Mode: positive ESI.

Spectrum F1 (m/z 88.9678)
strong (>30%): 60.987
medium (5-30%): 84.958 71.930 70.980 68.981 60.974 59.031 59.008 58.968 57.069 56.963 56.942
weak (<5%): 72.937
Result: Reads as inorganic or metal-containing ion. tR 20.7 min.

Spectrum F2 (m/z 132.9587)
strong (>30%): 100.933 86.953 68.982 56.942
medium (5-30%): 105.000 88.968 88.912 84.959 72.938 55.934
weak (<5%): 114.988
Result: Reads as inorganic or metal-containing ion. tR 20.5 min.

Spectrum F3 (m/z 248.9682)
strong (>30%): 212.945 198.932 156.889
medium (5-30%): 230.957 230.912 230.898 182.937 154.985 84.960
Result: Reads as inorganic or metal-containing ion. tR 20.5 min.

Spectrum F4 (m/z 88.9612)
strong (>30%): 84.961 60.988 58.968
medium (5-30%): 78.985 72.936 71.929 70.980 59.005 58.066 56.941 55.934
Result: Reads as inorganic or metal-containing ion. tR 20.6 min.

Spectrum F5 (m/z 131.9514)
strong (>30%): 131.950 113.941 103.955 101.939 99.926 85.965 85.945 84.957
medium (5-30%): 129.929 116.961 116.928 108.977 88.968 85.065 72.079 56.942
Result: Reads as inorganic or metal-containing ion. tR 20.6 min.

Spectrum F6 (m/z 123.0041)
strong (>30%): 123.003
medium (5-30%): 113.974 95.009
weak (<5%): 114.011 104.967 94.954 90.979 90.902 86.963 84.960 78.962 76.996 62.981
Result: Reads as inorganic or metal-containing ion. A better scan would help confirm this. tR 20.6 min.

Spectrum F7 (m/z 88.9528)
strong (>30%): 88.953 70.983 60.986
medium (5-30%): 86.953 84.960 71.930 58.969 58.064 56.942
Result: Reads as inorganic or metal-containing ion. tR 20.7 min.

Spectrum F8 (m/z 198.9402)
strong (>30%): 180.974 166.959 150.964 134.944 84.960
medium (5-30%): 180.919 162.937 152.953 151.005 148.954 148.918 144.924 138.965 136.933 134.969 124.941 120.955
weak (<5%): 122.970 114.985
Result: Reads as inorganic or metal-containing ion. tR 20.6 min.

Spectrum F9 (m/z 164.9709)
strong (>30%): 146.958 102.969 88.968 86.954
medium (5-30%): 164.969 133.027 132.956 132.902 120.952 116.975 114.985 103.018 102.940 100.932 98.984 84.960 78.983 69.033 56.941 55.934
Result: Reads as inorganic or metal-containing ion. tR 20.7 min.

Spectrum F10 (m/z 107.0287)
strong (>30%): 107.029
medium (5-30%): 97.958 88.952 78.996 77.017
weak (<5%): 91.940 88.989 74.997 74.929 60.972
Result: Neutral losses: C2H4 to 78.996, CH2O to 77.017. Formula: undetermined. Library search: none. tR 20.7 min.

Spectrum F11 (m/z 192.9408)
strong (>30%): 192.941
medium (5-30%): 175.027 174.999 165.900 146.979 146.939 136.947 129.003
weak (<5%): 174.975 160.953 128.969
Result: Reads as inorganic or metal-containing ion. tR 20.5 min.

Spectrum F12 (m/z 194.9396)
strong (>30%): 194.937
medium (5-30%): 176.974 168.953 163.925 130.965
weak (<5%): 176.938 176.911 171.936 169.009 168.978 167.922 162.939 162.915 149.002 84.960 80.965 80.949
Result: Reads as inorganic or metal-containing ion. tR 20.6 min.

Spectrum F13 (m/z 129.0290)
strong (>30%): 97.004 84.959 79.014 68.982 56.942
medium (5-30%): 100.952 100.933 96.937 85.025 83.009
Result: Reads as inorganic or metal-containing ion. A better scan would help confirm this. tR 20.7 min.

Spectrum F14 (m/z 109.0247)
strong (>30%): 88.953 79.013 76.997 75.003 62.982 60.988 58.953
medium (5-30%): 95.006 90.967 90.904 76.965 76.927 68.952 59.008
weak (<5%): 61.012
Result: Neutral losses: CH2O to 79.013, C2H6O to 62.982. Formula: undetermined. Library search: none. tR 20.7 min.

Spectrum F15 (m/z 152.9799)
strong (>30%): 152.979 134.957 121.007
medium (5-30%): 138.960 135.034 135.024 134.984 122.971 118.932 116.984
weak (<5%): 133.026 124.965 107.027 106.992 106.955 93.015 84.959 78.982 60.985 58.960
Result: Reads as inorganic or metal-containing ion. tR 20.5 min.

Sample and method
Sample origin: Mus musculus
Acquired on: 6545 Q-TOF LC/MS
Study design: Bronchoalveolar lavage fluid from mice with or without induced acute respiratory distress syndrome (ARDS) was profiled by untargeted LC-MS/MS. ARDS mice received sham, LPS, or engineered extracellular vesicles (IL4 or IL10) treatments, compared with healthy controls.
Run details: material: bronchoalveolar lavage fluid; extract: chloroform-methanol-water (1:3:1); health: ARDS; latitude and longitude as deposited: 40.00 N, 83.02 W; treatment: ARDS, engineered EVs (IL10)
Title: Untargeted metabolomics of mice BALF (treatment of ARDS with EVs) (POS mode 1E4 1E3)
